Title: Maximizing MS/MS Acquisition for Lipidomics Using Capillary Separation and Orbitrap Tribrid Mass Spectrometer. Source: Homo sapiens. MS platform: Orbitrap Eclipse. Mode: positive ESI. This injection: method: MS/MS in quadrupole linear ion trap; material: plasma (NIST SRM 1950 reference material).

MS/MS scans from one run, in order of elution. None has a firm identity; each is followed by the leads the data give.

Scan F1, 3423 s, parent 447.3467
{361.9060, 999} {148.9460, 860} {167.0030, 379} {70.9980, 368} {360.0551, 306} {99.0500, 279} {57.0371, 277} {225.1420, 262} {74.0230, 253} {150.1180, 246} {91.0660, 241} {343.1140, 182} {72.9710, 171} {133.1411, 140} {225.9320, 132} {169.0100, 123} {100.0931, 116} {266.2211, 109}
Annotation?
Tentative composition C28H47O4+. Much of the strong signal is not assigned to this ion.

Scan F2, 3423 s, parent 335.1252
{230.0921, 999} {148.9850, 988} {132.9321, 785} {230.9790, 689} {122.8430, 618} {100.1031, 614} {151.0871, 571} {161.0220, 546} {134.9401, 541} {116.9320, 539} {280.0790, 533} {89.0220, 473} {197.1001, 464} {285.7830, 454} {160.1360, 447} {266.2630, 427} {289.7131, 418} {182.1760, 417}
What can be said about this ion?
Tentative composition C19H20NaO4+. Much of the strong signal is not assigned to this ion.

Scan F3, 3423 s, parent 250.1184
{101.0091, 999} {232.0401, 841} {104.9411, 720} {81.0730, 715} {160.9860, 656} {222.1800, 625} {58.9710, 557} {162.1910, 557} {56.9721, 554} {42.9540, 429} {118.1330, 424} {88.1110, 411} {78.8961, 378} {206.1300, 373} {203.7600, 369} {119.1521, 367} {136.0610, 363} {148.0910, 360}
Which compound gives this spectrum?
Unassigned.

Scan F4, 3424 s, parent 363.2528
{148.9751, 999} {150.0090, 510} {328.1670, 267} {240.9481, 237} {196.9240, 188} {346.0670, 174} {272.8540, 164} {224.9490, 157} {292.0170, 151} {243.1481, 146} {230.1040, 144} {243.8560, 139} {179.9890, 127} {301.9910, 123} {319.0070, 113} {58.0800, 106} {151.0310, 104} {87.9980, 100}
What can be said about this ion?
Tentative composition C22H35O4+. Much of the strong signal is not assigned to this ion.

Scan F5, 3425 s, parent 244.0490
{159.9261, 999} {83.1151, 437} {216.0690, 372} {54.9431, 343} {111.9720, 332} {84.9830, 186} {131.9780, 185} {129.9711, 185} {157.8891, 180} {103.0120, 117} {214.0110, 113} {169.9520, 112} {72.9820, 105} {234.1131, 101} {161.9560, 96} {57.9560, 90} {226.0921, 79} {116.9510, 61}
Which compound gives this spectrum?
Reads as inorganic or metal-containing ion.

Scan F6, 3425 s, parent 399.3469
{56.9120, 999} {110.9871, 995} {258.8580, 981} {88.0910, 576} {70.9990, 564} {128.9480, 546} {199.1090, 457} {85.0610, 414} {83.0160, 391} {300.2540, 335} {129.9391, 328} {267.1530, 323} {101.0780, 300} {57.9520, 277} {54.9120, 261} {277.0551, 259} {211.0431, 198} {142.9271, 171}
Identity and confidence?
Tentative composition C24H47O4+. This scan alone may not settle the call. Much of the strong signal is not assigned to this ion.

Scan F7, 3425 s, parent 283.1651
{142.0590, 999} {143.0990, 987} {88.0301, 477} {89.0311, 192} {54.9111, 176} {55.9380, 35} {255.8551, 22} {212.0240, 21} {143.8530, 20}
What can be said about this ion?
Tentative composition C14H23N2O4+. This scan alone may not settle the call. Much of the strong signal is not assigned to this ion.

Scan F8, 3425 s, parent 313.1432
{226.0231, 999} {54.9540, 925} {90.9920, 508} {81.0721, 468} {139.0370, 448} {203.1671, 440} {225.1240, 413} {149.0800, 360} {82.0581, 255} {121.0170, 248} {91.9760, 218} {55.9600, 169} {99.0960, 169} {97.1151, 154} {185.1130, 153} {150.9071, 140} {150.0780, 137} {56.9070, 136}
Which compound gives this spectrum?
Tentative composition C19H21O4+. This scan alone may not settle the call. Much of the strong signal is not assigned to this ion.

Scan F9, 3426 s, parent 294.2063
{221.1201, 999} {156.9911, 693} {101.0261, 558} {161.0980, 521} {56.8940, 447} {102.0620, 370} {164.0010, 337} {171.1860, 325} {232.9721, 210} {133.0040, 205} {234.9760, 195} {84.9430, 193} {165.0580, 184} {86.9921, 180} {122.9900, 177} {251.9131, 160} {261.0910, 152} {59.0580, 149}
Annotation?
Tentative composition C17H28NO3+. Much of the strong signal is not assigned to this ion.

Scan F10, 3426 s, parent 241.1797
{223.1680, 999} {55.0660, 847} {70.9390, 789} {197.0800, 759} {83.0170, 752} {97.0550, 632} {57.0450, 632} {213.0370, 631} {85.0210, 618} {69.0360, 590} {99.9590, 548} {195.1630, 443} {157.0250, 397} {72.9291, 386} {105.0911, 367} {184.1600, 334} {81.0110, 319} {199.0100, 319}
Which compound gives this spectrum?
Tentative composition C14H25O3+. Much of the strong signal is not assigned to this ion.

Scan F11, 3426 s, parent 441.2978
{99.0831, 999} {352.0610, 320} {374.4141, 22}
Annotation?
Tentative composition C26H42NaO4+. This ion alone may not settle the call. Much of the strong signal is not assigned to this ion.

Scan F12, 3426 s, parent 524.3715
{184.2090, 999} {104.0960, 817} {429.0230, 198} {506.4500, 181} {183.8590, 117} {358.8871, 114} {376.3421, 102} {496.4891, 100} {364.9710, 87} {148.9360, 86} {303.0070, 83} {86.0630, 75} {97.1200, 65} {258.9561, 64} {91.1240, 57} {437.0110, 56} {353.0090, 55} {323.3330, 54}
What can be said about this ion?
Tentative composition C26H55NO7P+. Much of the strong signal is not assigned to this ion.

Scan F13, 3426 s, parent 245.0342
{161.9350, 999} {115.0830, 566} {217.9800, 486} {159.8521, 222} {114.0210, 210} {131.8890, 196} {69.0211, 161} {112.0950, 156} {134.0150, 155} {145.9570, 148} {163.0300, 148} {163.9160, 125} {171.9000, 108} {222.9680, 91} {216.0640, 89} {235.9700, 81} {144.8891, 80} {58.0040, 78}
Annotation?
Reads as inorganic or metal-containing ion.

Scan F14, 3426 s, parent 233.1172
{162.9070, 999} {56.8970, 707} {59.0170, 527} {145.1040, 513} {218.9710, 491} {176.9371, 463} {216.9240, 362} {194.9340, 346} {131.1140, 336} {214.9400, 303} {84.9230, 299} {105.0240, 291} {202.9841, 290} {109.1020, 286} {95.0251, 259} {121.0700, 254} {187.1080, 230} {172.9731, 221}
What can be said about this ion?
Tentative composition C14H17O3+. This ion alone may not settle the call. Much of the strong signal is not assigned to this ion.

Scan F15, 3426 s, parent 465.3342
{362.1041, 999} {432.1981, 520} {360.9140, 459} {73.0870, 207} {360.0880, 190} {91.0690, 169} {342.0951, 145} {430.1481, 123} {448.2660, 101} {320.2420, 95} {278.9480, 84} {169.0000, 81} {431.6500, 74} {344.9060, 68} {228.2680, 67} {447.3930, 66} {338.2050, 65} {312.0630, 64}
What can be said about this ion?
Tentative composition C26H50KO4+. This ion alone may not settle the call. Much of the strong signal is not assigned to this ion.

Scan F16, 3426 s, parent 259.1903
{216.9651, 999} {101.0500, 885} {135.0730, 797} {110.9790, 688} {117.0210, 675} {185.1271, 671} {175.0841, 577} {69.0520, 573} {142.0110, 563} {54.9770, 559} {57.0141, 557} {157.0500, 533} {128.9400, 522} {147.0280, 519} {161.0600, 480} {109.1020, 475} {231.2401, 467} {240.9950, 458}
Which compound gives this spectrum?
Tentative composition C14H27O4+. This ion alone may not settle the call. Much of the strong signal is not assigned to this ion.

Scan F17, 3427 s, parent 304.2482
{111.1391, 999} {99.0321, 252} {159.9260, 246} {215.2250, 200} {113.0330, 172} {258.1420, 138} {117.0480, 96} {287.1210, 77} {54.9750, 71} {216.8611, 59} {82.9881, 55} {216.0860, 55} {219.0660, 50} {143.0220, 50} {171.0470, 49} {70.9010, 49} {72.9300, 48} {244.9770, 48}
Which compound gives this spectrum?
The ion is C16H34NO4+. This scan alone may not settle the call. Much of the strong signal is not assigned to this ion.

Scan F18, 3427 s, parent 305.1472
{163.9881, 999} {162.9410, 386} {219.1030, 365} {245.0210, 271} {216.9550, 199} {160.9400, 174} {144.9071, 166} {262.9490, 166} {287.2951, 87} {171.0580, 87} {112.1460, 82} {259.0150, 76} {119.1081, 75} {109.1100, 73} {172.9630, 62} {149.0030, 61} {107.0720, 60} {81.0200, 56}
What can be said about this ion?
Tentative composition C14H22N2NaO4+. This ion alone may not settle the call. Much of the strong signal is not assigned to this ion.

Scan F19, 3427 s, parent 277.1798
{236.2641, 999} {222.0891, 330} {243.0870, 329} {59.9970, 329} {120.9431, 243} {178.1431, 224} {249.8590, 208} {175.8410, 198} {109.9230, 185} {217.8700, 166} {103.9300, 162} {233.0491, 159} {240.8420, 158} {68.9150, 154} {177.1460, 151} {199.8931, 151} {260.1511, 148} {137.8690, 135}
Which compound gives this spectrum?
Tentative composition C17H25O3+. This ion alone may not settle the call. Much of the strong signal is not assigned to this ion.

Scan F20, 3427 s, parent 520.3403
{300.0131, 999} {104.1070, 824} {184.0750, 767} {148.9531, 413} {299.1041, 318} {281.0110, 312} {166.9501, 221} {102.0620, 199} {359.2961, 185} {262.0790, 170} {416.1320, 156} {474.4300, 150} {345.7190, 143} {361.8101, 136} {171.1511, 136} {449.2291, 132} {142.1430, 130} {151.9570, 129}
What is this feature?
Ion C26H51NO7P+, likely [M+H]+ of C26H50NO7P; structure open. Much of the strong signal is not assigned to this ion.

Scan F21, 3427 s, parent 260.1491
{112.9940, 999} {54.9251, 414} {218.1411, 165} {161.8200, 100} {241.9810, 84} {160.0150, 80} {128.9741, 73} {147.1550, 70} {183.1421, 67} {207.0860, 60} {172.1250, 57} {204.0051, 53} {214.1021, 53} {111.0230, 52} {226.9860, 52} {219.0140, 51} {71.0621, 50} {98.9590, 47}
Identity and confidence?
Tentative composition C12H22NO5+. This scan alone may not settle the call. Much of the strong signal is not assigned to this ion.

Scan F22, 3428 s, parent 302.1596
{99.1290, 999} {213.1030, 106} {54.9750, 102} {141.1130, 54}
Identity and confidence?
The ion is C14H24NO6+. This scan alone may not settle the call. Much of the strong signal is not assigned to this ion.

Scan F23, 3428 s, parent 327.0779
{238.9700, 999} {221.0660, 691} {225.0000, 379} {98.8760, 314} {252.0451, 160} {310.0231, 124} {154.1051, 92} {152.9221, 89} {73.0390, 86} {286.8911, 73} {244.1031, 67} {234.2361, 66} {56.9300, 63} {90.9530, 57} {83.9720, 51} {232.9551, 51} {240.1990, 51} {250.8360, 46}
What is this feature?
Losses from the precursor: C2H5NO2 to 252.0451.

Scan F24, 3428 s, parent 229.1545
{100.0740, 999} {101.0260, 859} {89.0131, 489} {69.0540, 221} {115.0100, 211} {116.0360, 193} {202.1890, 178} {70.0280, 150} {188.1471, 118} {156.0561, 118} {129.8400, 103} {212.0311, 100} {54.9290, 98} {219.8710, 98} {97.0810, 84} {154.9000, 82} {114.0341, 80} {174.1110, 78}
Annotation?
Tentative composition C11H21N2O3+. This scan alone may not settle the call.

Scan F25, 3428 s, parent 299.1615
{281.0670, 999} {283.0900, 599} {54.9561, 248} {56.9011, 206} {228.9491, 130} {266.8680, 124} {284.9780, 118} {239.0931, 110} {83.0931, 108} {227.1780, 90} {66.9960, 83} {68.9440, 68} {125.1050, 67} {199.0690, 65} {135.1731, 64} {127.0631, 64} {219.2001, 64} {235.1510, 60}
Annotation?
Tentative composition C17H24NaO3+. This ion alone may not settle the call.
